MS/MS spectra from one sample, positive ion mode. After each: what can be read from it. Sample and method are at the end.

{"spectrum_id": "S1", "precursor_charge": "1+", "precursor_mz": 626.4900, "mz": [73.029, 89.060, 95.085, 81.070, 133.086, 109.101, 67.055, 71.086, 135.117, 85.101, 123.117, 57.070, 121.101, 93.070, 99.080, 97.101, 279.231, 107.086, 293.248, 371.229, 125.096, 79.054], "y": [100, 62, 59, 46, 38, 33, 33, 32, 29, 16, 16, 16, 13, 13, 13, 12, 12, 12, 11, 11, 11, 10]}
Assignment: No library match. Formula: undetermined. Low-mass fragments fit 135.117 C10H15+, 123.117 C9H15+, 109.101 C8H13+, 107.086 C8H11+, 97.101 C7H13+, 95.085 C7H11+, 93.070 C7H9+, 89.060 C4H9O2+, 85.101 C6H13+, 81.070 C6H9+, 79.054 C6H7+, 73.029 C3H5O2+, 71.086 C5H11+, 67.055 C5H7+, 57.070 C4H9+. Commonly read as 89.060 (polyethylene glycol unit), though other structures fit. Retention 5.8 min.

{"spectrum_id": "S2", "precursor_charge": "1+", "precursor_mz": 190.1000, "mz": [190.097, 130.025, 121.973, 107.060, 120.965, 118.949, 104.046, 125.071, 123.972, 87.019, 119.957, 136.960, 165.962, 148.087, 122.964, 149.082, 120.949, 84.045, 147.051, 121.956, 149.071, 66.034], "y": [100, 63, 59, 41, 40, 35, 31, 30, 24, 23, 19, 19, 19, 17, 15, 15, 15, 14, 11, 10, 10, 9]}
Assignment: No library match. Formula: undetermined. Low-mass fragments fit 84.045 C4H6NO+. Commonly read as 84.045 (glutamate or glutamine fragment), though other structures fit. Retention 6.1 min.

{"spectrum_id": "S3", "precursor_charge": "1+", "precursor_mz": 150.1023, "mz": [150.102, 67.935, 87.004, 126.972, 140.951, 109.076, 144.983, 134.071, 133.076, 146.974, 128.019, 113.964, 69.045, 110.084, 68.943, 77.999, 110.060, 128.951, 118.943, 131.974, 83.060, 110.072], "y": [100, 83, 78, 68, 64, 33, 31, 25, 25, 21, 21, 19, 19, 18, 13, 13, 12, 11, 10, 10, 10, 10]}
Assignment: Composition C8H12N3+; not identified further. This scan alone may not settle the call. Much of the strong signal is not assigned to this ion. Retention 7.7 min.

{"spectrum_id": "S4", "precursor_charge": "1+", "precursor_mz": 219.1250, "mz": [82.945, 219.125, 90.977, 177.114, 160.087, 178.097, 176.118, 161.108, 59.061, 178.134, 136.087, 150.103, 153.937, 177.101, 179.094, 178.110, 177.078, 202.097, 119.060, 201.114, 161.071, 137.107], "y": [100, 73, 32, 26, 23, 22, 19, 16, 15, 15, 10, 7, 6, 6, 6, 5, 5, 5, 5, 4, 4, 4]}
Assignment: Best ion formula, uncertain: C11H15N4O+. This spectrum alone may not be enough to confirm it. Retention 7.5 min.

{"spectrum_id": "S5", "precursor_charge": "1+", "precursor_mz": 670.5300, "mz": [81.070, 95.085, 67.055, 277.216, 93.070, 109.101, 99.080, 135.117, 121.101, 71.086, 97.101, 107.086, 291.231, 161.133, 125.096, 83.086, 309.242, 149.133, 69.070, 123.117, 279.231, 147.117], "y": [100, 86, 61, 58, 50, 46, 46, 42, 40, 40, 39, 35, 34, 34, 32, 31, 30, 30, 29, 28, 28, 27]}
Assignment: C38H72NO8+; most likely C38H68O8 as [M+NH4]+. No structure assigned. Retention 5.7 min.
Annotated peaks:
- 67.055: C5H7+
- 69.070: C5H9+
- 71.086: C5H11+
- 81.070: C6H9+
- 83.086: C6H11+
- 93.070: C7H9+
- 95.085: C7H11+
- 97.101: C7H13+
- 99.080: C6H11O+
- 107.086: C8H11+
- 109.101: C8H13+
- 123.117: C9H15+
- 125.096: C8H13O+
- 135.117: C10H15+
- 147.117: C11H15+
- 149.133: C11H17+
- 161.133: C12H17+
- 277.216: C18H29O2+
- 279.231: C18H31O2+
- 291.231: C19H31O2+
- 309.242: C19H33O3+

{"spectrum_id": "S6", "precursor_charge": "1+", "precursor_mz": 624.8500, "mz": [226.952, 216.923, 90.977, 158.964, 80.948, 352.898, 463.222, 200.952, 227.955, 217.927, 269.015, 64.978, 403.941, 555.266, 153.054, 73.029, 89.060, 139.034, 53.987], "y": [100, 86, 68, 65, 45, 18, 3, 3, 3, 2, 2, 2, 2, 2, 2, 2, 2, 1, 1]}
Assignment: Likely inorganic or metal-containing ion. Retention 7.7 min.

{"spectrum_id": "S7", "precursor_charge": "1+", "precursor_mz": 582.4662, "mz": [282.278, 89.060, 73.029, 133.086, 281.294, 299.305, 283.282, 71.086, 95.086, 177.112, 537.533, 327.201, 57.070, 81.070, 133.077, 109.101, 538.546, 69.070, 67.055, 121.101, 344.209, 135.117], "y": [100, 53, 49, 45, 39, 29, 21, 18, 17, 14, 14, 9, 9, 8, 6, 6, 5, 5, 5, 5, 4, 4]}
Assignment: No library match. Formula: undetermined. Low-mass fragments fit 109.101 C8H13+, 95.086 C7H11+, 89.060 C4H9O2+, 81.070 C6H9+, 73.029 C3H5O2+, 71.086 C5H11+, 69.070 C5H9+, 57.070 C4H9+. Commonly read as 89.060 (polyethylene glycol unit), though other structures fit. Retention 5.8 min.

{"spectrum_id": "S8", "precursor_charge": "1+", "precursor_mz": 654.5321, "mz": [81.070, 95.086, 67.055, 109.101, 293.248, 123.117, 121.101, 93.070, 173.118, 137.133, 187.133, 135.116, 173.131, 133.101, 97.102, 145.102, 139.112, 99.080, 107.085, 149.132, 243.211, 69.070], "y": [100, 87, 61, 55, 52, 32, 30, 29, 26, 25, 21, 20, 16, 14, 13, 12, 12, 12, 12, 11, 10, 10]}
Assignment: C38H72NO7+; most likely C38H68O7 as [M+NH4]+. No structure assigned. Retention 6.0 min.
Annotated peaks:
- 67.055: C5H7+
- 69.070: C5H9+
- 81.070: C6H9+
- 93.070: C7H9+
- 95.086: C7H11+
- 97.102: C7H13+
- 99.080: C6H11O+
- 107.085: C8H11+
- 109.101: C8H13+
- 123.117: C9H15+
- 135.116: C10H15+
- 137.133: C10H17+
- 139.112: C9H15O+
- 145.102: C11H13+
- 149.132: C11H17+
- 173.118: C9H17O3+
- 173.131: C13H17+
- 187.133: C10H19O3+
- 243.211: C18H27+
- 293.248: C19H33O2+

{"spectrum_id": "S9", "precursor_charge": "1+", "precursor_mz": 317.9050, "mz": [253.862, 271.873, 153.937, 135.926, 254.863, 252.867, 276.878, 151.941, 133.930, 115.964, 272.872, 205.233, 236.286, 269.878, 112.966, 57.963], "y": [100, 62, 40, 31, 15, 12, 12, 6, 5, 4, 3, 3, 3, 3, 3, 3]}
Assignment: Likely inorganic or metal-containing ion. Retention 6.6 min.

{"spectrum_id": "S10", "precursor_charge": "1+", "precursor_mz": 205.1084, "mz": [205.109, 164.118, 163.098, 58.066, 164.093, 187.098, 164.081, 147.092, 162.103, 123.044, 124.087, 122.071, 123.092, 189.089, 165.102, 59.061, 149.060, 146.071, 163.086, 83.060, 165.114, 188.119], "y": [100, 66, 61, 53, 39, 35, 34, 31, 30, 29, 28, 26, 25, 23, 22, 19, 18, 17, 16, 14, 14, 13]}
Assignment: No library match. Formula: undetermined. Neutral losses: H2O to 187.098, C2H2O to 163.098, HNCO to 162.103. Low-mass fragments fit 123.092 C7H11N2+, 83.060 C4H7N2+, 59.061 C2H7N2+, 58.066 C3H8N+. Retention 7.7 min.

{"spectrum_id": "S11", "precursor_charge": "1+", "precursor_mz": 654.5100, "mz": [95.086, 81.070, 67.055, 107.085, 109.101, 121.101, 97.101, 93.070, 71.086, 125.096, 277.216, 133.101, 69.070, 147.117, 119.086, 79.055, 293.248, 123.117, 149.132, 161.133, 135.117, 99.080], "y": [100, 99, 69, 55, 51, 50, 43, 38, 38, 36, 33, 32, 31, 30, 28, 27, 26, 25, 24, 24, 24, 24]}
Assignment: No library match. Ranked ion formulas (unconfirmed): C41H68NO5+ 0.36. Low-mass fragments fit 161.133 C12H17+, 149.132 C11H17+, 147.117 C11H15+, 135.117 C10H15+, 123.117 C9H15+, 119.086 C9H11+, 109.101 C8H13+, 107.085 C8H11+, 97.101 C7H13+, 95.086 C7H11+, 93.070 C7H9+, 81.070 C6H9+, 79.055 C6H7+, 71.086 C5H11+, 69.070 C5H9+, 67.055 C5H7+. Retention 5.7 min.

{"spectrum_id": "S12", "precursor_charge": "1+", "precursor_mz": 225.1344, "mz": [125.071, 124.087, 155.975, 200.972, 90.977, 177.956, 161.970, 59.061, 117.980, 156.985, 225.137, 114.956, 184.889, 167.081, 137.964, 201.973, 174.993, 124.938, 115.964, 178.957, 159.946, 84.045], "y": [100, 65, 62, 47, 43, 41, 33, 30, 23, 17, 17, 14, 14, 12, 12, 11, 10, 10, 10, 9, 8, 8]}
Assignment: Best ion formula, uncertain: C10H17N4O2+. This ion alone may not settle the call. Much of the strong signal is not assigned to this ion. Retention 7.7 min.

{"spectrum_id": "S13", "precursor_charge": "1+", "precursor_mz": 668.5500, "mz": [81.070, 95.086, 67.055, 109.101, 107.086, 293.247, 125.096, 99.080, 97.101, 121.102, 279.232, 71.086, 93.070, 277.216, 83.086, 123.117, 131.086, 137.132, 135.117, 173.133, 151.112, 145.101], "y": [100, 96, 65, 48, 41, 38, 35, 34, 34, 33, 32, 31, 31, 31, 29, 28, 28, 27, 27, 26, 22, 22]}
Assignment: C39H74NO7+; most likely C39H70O7 as [M+NH4]+. No structure assigned. Retention 5.7 min.
Annotated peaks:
- 67.055: C5H7+
- 71.086: C5H11+
- 81.070: C6H9+
- 83.086: C6H11+
- 93.070: C7H9+
- 95.086: C7H11+
- 97.101: C7H13+
- 99.080: C6H11O+
- 107.086: C8H11+
- 109.101: C8H13+
- 123.117: C9H15+
- 125.096: C8H13O+
- 131.086: C10H11+
- 135.117: C10H15+
- 137.132: C10H17+
- 145.101: C11H13+
- 151.112: C10H15O+
- 173.133: C13H17+
- 277.216: C18H29O2+
- 279.232: C18H31O2+
- 293.247: C19H33O2+

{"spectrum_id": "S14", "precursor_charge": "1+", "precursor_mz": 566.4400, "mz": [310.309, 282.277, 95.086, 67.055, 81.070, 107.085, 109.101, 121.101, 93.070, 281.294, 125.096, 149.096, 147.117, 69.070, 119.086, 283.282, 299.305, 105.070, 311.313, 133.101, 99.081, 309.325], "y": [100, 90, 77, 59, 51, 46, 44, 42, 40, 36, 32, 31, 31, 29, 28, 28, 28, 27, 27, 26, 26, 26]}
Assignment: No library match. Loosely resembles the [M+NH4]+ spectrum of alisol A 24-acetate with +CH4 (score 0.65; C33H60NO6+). Formula: undetermined. Low-mass fragments fit 147.117 C11H15+, 119.086 C9H11+, 109.101 C8H13+, 107.085 C8H11+, 105.070 C8H9+, 95.086 C7H11+, 93.070 C7H9+, 81.070 C6H9+, 69.070 C5H9+, 67.055 C5H7+. Retention 5.6 min.

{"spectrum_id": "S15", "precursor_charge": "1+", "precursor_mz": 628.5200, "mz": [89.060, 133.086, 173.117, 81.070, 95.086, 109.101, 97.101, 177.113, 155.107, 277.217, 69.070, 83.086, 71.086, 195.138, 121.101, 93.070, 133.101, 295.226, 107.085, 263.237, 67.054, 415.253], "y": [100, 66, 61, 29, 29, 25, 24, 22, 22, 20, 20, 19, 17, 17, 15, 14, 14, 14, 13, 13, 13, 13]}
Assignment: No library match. Formula: undetermined. Low-mass fragments fit 109.101 C8H13+, 107.085 C8H11+, 97.101 C7H13+, 95.086 C7H11+, 93.070 C7H9+, 89.060 C4H9O2+, 83.086 C6H11+, 81.070 C6H9+, 71.086 C5H11+, 69.070 C5H9+, 67.054 C5H7+. Commonly read as 89.060 (polyethylene glycol unit), though other structures fit. Retention 5.6 min.

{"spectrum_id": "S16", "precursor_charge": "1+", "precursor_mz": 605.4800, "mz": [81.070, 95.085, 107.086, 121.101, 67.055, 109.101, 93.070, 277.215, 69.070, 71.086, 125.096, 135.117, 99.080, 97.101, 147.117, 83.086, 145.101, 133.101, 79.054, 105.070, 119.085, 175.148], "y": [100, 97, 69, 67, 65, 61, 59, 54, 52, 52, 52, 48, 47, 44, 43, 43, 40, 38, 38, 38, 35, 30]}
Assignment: Best ion formula, uncertain: C37H65O6+. Retention 5.7 min.
Annotated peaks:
- 67.055: C5H7+
- 69.070: C5H9+
- 71.086: C5H11+
- 79.054: C6H7+
- 81.070: C6H9+
- 83.086: C6H11+
- 93.070: C7H9+
- 95.085: C7H11+
- 97.101: C7H13+
- 99.080: C6H11O+
- 105.070: C8H9+
- 107.086: C8H11+
- 109.101: C8H13+
- 119.085: C9H11+
- 125.096: C8H13O+
- 135.117: C10H15+
- 145.101: C11H13+
- 147.117: C11H15+
- 175.148: C13H19+
- 277.215: C18H29O2+

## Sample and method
Sample origin: Mus musculus
Instrument: Q Exactive
Preparation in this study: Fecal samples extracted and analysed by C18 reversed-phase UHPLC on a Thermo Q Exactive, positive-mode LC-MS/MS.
Sample metadata: method: C18 RP UHPLC, Q Exactive, positive mode; strain: C57BL/6N; latitude and longitude as deposited: 42.06 N, 87.67 W; medium: regular chow diet; treatment: sleep disruption; time: before sleep disruption; material: feces
Project: ONR MouseStudy
Keywords: Sleep Disruption
Repository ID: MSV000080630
